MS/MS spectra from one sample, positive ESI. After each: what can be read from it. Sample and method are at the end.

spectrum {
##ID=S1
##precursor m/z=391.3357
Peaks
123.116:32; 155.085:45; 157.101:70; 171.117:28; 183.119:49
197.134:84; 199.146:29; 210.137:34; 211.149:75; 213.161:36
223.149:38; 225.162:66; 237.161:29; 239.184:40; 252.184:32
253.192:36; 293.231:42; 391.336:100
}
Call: Candidate ion formulas, none certain: C29H43+ 0.55. Assuming C29H43+: assigned ions: 225.162 C17H21+, 223.149 C17H19+, 211.149 C16H19+, 197.134 C15H17+, 171.117 C13H15+, 157.101 C12H13+, 155.085 C12H11+, 123.116 C9H15+. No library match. RT 541 s.

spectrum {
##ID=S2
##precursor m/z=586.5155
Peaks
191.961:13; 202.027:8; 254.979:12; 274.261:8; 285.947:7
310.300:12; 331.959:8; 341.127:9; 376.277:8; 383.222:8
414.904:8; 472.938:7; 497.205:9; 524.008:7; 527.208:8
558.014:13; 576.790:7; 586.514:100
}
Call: Ion formula probably C36H69NNaO3+. This ion alone may not settle the call. RT 605 s.

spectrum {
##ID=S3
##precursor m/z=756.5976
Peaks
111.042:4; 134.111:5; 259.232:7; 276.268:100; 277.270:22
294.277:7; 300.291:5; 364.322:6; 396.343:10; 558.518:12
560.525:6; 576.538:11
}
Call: Ion C43H82NO9+, likely [M+H]+ of C43H81NO9; structure open. Likely class: Sphingolipids. Estimated probability 0.92. RT 559 s.
Peaks:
  m/z 276.268 C19H34N+
  m/z 294.277 C19H36NO+
  m/z 300.291 C18H38NO2+
  m/z 364.322 C23H42NO2+
  m/z 560.525 C33H70NO5+
  m/z 576.538 C37H70NO3+

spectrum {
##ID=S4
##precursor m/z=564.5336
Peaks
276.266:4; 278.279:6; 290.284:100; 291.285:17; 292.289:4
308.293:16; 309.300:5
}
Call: Ion C36H70NO3+, likely [M+H]+ of C36H69NO3; structure open. This scan alone may not settle the call. Estimated probability 0.92. RT 606 s.
Peaks:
  m/z 290.284 C20H36N+
  m/z 308.293 C20H38NO+

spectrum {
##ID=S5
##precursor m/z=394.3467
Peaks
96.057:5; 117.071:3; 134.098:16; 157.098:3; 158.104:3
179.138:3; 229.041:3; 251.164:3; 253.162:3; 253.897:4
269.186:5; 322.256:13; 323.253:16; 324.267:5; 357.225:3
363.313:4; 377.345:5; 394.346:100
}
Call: [M+H]+ of C28H43N; a weak lead is DODPA, CC(C)(C)CC(C)(C)c1ccc(Nc2ccc(C(C)(C)CC(C)(C)C)cc2)cc1 or something close to it. RT 544 s.

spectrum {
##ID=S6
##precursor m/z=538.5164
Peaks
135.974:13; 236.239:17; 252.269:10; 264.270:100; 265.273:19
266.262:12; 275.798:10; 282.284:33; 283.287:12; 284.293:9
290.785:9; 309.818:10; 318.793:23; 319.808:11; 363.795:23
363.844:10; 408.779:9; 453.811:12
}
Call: Ion C34H68NO3+, likely [M+H]+ of C34H67NO3; structure open. Likely class: Sphingolipids. Estimated probability 0.89. RT 598 s.
Peaks:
  m/z 236.239 C16H30N+
  m/z 252.269 C17H34N+
  m/z 264.270 C18H34N+
  m/z 284.293 C18H38NO+

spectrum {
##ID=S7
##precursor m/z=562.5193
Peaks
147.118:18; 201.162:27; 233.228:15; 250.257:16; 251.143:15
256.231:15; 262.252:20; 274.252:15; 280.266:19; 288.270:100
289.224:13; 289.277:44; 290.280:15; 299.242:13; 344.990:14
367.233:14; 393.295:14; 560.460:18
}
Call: Ion C36H68NO3+, likely [M+H]+ of C36H67NO3; structure open. Estimated probability 0.82. RT 580 s.
Peaks:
  m/z 147.118 C11H15+
  m/z 233.228 C17H29+
  m/z 262.252 C18H32N+
  m/z 274.252 C19H32N+
  m/z 280.266 C18H34NO+
  m/z 288.270 C20H34N+

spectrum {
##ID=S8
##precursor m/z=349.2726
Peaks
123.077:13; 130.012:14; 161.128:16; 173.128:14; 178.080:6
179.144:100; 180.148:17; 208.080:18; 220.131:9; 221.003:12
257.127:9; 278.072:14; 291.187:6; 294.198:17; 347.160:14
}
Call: Ion formula probably C22H37O3+. Much of the strong signal is not assigned to this ion. RT 578 s.

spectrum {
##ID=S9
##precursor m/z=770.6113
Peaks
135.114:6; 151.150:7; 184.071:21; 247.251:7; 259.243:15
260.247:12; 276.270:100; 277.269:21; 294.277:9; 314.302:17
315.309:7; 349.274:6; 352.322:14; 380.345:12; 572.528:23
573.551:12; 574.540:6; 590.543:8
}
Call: A weak lead: HexCer 38:2;O3, C44H83NO9, [M+H]+. Estimated probability 0.58. RT 574 s.
Peaks:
  m/z 259.243 C19H31+
  m/z 276.270 C19H34N+
  m/z 349.274 C22H37O3+
  m/z 352.322 C22H42NO2+
  m/z 572.528 C34H70NO5+
  m/z 574.540 C34H72NO5+

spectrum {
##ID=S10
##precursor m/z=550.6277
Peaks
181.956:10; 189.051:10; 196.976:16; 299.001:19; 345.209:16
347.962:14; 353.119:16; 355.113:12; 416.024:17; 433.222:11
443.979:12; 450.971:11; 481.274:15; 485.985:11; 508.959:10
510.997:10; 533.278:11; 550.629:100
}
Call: Ion formula probably C38H80N+. Much of the strong signal is not assigned to this ion. RT 677 s.

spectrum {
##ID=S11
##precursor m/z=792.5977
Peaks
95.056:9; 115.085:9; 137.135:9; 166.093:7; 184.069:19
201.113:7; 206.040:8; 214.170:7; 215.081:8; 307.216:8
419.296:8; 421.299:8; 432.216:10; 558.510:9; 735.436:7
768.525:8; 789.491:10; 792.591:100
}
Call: Ion formula probably C44H83NNaO9+. This ion alone may not settle the call. RT 574 s.

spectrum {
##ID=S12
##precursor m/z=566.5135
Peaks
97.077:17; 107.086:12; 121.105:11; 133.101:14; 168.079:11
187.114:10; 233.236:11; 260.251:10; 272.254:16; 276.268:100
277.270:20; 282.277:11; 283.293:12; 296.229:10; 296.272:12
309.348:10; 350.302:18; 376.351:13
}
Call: Ion formula probably C35H68NO4+. Estimated probability 0.83. RT 567 s.
Peaks:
  m/z 107.086 C8H11+
  m/z 133.101 C10H13+
  m/z 276.268 C19H34N+
  m/z 282.277 C18H36NO+

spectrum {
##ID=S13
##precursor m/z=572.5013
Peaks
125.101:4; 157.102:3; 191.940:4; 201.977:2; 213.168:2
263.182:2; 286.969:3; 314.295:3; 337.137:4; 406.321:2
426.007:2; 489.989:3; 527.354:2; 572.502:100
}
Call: Ion formula probably C35H67NNaO3+. This ion alone may not settle the call. RT 588 s.

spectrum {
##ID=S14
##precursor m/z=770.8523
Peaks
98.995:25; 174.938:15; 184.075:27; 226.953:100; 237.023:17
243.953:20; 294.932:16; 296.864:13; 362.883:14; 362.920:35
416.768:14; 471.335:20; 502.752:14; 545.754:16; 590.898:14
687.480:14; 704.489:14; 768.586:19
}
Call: Reads as salt cluster ion (C11H7O18F6Na10+). This scan alone may not settle the call. Estimated probability 0.88. RT 737 s.

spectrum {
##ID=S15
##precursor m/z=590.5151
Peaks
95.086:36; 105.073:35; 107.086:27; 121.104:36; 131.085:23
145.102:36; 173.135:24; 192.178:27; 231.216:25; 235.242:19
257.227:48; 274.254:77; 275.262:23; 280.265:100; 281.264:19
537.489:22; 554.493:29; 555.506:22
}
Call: Ion formula probably C37H68NO4+. Estimated probability 0.83. RT 565 s.
Peaks:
  m/z 95.086 C7H11+
  m/z 107.086 C8H11+
  m/z 131.085 C10H11+
  m/z 145.102 C11H13+
  m/z 235.242 C17H31+
  m/z 257.227 C19H29+
  m/z 274.254 C19H32N+
  m/z 280.265 C18H34NO+
  m/z 537.489 C34H65O4+
  m/z 554.493 C37H64NO2+

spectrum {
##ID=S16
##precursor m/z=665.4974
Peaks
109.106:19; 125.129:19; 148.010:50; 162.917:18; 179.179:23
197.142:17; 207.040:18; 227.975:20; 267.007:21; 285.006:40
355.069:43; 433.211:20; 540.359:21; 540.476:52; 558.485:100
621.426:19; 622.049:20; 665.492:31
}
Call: The ion is C36H71N2NaO5P+. This ion alone may not settle the call. RT 560 s.

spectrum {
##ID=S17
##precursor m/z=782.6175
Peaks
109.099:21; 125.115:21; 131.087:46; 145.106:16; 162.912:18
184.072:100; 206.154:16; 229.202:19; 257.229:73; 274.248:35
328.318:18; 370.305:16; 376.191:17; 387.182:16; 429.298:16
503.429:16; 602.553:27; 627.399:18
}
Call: Precursor loses C6H12O6 to 602.553. By mass alone: 131.087 C10H11+. No formula scored well. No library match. RT 573 s.

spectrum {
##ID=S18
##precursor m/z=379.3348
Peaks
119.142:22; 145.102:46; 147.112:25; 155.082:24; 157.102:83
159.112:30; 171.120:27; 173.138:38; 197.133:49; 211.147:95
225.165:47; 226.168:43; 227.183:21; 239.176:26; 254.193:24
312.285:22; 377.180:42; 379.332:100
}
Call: By mass alone: 173.138 C7H17N4O+, 157.102 C12H13+, 147.112 C6H15N2O2+, 145.102 C11H13+. Candidate ion formulas, none certain: C28H43+ 0.33. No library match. RT 551 s.

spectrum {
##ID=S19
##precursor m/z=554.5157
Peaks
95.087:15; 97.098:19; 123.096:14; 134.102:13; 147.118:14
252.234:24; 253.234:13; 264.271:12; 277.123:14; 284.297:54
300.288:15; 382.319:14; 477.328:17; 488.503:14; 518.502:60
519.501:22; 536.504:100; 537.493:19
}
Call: Probably Cer 34:1;O3, C34H67NO4, as [M+H]+. RT 574 s.

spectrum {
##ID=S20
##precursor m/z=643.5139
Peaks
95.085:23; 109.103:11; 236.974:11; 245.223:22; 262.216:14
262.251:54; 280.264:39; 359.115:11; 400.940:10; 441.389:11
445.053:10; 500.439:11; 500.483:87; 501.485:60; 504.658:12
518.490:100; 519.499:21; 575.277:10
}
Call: Ion C36H72N2O5P+, likely [M+H]+ of C36H71N2O5P; structure open. Likely class: Sphingolipids. This scan alone may not settle the call. Estimated probability 0.86. RT 730 s.
Peaks:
  m/z 95.085 C7H11+
  m/z 245.223 C13H29N2O2+
  m/z 262.216 C17H28NO+
  m/z 262.251 C18H32N+
  m/z 280.264 C18H34NO+
  m/z 500.483 C34H62NO+
  m/z 518.490 C34H64NO2+
Structure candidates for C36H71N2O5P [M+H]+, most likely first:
  CCCCCCCCCC=CCCC=CC(O)C(COP(=O)(O)CCN)NC(=O)CCCCCCCCCCCCCCC, p=0.39
  something else, p=0.61

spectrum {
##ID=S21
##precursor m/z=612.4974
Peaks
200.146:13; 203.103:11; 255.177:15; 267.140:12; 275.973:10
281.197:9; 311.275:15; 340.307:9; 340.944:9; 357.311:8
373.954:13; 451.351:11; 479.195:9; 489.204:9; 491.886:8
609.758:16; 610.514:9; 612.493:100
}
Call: Ion formula probably C37H67NNaO4+. This ion alone may not settle the call. RT 566 s.

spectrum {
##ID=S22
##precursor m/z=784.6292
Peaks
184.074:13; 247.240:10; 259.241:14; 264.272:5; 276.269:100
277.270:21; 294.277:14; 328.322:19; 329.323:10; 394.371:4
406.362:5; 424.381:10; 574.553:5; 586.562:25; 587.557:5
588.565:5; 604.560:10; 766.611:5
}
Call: Probably HexCer 39:2;O3, C45H85NO9, as [M+H]+. Estimated probability 0.78. RT 591 s.
Peaks:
  m/z 259.241 C19H31+
  m/z 276.269 C19H34N+
  m/z 294.277 C19H36NO+
  m/z 328.322 C20H42NO2+
  m/z 329.323 C24H41+
  m/z 394.371 C25H48NO2+
  m/z 424.381 C26H50NO3+
  m/z 574.553 C38H72NO2+

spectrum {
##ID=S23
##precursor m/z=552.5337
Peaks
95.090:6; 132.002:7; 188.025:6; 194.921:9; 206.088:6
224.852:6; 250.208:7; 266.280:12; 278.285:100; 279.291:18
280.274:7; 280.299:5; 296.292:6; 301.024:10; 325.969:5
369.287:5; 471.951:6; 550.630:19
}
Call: Probably Cer 35:1;O2, C35H69NO3, as [M+H]+. Estimated probability 0.75. RT 610 s.
Peaks:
  m/z 278.285 C19H36N+
  m/z 280.299 C19H38N+

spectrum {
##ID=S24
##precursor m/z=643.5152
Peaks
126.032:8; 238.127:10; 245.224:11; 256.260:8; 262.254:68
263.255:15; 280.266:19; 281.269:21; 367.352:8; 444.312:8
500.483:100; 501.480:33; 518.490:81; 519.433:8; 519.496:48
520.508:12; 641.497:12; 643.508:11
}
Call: [M+H]+ of C36H71N2O5P; a weak lead is CCCCCCCCCC=CCCC=CC(O)C(COP(=O)(O)CCN)NC(=O)CCCCCCCCCCCCCCC or something close to it. Likely class: Sphingolipids. Estimated probability 0.50. RT 558 s.
Peaks:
  m/z 126.032 C2H9NO3P+
  m/z 245.224 C13H29N2O2+
  m/z 262.254 C18H32N+
  m/z 280.266 C18H34NO+
  m/z 500.483 C34H62NO+
  m/z 520.508 C34H66NO2+
Structure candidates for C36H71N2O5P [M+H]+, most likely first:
  CCCCCCCCCC=CCCC=CC(O)C(COP(=O)(O)CCN)NC(=O)CCCCCCCCCCCCCCC, p=0.25
  something else, p=0.75

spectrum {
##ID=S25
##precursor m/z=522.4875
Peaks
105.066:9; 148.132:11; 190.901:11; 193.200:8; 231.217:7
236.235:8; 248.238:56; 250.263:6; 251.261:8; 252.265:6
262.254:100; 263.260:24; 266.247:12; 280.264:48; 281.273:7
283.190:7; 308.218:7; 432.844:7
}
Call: A weak lead: Cer 33:2;O2, C33H63NO3, [M+H]+. Estimated probability 0.58. RT 561 s.
Peaks:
  m/z 248.238 C17H30N+
  m/z 262.254 C18H32N+
  m/z 266.247 C17H32NO+
  m/z 280.264 C18H34NO+

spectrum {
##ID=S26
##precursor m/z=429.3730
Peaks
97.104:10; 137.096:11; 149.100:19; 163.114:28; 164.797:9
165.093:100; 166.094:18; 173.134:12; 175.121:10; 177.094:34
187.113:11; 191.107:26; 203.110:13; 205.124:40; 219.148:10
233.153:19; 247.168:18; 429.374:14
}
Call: The ion is C29H49O2+. Much of the strong signal is not assigned to this ion. RT 549 s.

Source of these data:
Species: Oculina patagonica
Mass spectrometer: maXis
Method: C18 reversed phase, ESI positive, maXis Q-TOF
Treatment: coral with the two vibrios in separate membranes
Material: coral tissue
Setting: 20 °C
Data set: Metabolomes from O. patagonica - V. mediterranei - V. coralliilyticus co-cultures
Keywords: Coral, vibrio, Coral bleaching
Accession: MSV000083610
